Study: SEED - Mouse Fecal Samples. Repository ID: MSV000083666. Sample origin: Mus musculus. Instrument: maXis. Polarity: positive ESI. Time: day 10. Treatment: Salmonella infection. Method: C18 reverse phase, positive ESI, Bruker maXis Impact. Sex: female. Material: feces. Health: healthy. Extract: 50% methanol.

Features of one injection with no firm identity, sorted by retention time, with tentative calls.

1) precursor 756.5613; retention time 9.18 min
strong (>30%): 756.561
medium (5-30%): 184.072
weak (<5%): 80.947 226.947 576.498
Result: A weak lead: SM 36:5;O3, C41H75N2O7P, [M+NH4]+.
Fragment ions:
184.072: C5H15NO4P+
756.561: precursor

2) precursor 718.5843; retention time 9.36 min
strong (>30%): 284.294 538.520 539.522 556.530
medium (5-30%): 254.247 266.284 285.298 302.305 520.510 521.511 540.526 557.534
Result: Composition C40H80NO9+; not identified further. This scan alone may not settle the call.

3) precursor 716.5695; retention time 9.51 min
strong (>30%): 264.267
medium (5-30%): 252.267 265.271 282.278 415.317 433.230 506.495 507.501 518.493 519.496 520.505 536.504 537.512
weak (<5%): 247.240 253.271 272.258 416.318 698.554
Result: A weak lead: HexCer 34:1;O3, C40H77NO9, [M+H]+. This scan alone may not settle the call.
Fragment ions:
247.240: C18H31+
252.267: C17H34N+
264.267: C18H34N+
282.278: C18H36NO+
520.505: C34H66NO2+
698.554: C40H76NO8+
